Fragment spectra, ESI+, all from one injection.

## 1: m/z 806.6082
(93.0705 m/z, 43) = C7H9+|(95.0861 m/z, 129) = C7H11+|(97.0654 m/z, 90) = C6H9O+|(97.1019 m/z, 62) = C7H13+|(107.0863 m/z, 45) = C8H11+|(109.1019 m/z, 89) = C8H13+|(111.1175 m/z, 35)|(120.9669 m/z, 612)|(121.1021 m/z, 91) = C9H13+|(123.1175 m/z, 55) = C9H15+|(135.1177 m/z, 87) = C10H15+|(145.9988 m/z, 144) = C2H6NNaO3P+|(149.1335 m/z, 41) = C11H17+|(164.0094 m/z, 971) = C2H8NNaO4P+|(167.9811 m/z, 62)|(176.9935 m/z, 49) = C3H7NaO5P+|(184.0746 m/z, 124)|(185.0783 m/z, 34)|(262.2548 m/z, 96) = C18H32N+|(289.2904 m/z, 39)|(307.3015 m/z, 336) = C21H39O+|(414.2765 m/z, 69) = C20H42NNaO4P+|(445.2722 m/z, 86) = C21H43NaO6P+|(495.2879 m/z, 311) = C25H45NaO6P+|(643.6064 m/z, 276) = C43H79O3+ (C2H7NNaO4P lost)|(665.5887 m/z, 377)|(683.5997 m/z, 76) = C43H80NaO4+ (C2H6NO3P lost)|(763.5659 m/z, 999) = C43H81NaO7P+ (C2H5N lost)|(788.5973 m/z, 32)|(806.5972 m/z, 308)
Best ion formula, uncertain: C45H86NNaO7P+. Class: Glycerophospholipids. Observed at 24.3 min.

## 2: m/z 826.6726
(146.9827 m/z, 109)|(184.0745 m/z, 999) = C5H15NO4P+|(620.6093 m/z, 48)|(641.6066 m/z, 52) = C47H77+ (CH16NO7P lost)|(642.6099 m/z, 180)|(643.6138 m/z, 53)|(766.5944 m/z, 162) = C45H83O7P+•|(767.5944 m/z, 60)
Ion C48H93NO7P+, likely [M+H]+ of C48H92NO7P; structure open. Class: Glycerophospholipids. Observed at 24.0 min.

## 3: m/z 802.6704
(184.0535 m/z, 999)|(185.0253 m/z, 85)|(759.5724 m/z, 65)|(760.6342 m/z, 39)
Best ion formula, uncertain: C46H93NO7P+. A better scan would help confirm this. Observed at 24.1 min.

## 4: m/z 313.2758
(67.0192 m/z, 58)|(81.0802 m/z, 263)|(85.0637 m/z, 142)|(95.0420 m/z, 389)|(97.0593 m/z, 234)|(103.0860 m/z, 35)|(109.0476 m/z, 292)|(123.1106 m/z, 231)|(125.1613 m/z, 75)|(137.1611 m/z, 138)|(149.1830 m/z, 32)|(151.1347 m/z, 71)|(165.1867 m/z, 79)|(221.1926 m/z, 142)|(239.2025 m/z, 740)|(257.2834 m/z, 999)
Best ion formula, uncertain: C19H37O3+. A better scan would help confirm this. Observed at 24.4 min.

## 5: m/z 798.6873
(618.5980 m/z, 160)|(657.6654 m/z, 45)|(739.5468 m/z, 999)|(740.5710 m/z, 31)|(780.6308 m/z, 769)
Best ion formula, uncertain: C47H92NO8+. A better scan would help confirm this. Some main peaks are unassigned, so the spectrum may be mixed. Observed at 24.2 min.

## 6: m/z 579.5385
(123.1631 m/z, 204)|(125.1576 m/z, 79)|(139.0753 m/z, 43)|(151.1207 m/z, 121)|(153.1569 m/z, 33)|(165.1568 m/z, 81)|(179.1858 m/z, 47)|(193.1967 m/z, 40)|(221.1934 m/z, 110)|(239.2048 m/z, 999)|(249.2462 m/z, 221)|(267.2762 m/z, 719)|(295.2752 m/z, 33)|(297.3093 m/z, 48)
Composition C37H71O4+; not identified further. A better scan would help confirm this. Some main peaks are unassigned, so the spectrum may be mixed. Observed at 24.4 min.

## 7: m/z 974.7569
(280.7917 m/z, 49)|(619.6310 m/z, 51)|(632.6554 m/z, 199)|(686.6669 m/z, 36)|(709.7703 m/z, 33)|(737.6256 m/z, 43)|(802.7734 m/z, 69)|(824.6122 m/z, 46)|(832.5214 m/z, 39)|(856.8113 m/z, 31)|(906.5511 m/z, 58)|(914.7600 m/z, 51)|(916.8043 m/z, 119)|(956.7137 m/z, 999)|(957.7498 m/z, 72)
Best ion formula, uncertain: C54H104NO13+. A better scan would help confirm this. Observed at 24.2 min.

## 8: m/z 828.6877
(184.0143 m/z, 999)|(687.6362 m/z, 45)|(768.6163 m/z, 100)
Best ion formula, uncertain: C48H95NO7P+. A better scan would help confirm this. Observed at 24.1 min.

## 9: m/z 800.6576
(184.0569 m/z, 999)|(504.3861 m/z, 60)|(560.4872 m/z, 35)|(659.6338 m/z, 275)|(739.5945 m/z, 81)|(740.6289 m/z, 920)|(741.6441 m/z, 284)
Best ion formula, uncertain: C46H91NO7P+. A better scan would help confirm this. Observed at 24.0 min.

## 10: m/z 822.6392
(146.9828 m/z, 385) = C2H5NaO4P+|(184.0746 m/z, 48)|(279.2706 m/z, 31)|(335.3331 m/z, 44) = C23H43O+|(617.5910 m/z, 130) = C41H77O3+|(639.5734 m/z, 114)|(681.5831 m/z, 42)|(763.5666 m/z, 999) = C43H81NaO7P+ (C3H9N lost)|(822.6412 m/z, 380) = C46H90NNaO7P+ precursor
Ion C46H90NNaO7P+, likely [M+Na]+ of C46H90NO7P; structure open. Class: Glycerophospholipids. Observed at 24.0 min.

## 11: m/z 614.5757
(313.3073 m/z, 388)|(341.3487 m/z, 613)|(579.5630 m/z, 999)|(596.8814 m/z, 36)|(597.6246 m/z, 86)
Best ion formula, uncertain: C37H76NO5+. A better scan would help confirm this. Observed at 24.4 min.

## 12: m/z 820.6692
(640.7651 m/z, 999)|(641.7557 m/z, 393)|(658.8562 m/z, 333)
Best ion formula, uncertain: C47H91NNaO8+. Another ion of the same compound would help confirm this. Observed at 24.2 min.

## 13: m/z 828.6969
(184.0059 m/z, 496)|(648.6571 m/z, 52)|(686.8591 m/z, 65)|(687.6570 m/z, 999) = C45H85NO3+•|(768.6653 m/z, 36)|(785.6257 m/z, 31)|(810.5378 m/z, 403)
Likely the lipid HexCer 42:0;O4 (C48H95NO10, [M+H-H2O]+). A better scan would help confirm this. Observed at 24.4 min.

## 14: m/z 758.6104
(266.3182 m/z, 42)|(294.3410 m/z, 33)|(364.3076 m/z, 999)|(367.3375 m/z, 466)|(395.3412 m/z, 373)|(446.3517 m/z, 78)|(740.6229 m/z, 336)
Best ion formula, uncertain: C43H85NO7P+. Observed at 24.1 min.

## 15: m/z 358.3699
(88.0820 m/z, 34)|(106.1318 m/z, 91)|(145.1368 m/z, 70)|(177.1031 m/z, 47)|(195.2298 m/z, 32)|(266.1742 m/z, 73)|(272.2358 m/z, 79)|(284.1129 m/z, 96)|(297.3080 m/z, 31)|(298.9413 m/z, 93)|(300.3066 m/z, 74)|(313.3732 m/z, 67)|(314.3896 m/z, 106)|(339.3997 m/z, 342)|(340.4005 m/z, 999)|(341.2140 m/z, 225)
Best ion formula, uncertain: C22H48NO2+. Observed at 24.3 min.

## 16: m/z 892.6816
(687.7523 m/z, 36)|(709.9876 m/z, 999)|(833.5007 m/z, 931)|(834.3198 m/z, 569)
Composition C50H96NNaO8P+; not identified further. A better scan would help confirm this. Some main peaks are unassigned, so the spectrum may be mixed. Observed at 24.3 min.

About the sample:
Organism: Homo sapiens
MS platform: LTQ Orbitrap Velos
Strain: HEK293T
Time: 48 h
Treatment: viral protein orf7a plasmid
Material: cells
Title: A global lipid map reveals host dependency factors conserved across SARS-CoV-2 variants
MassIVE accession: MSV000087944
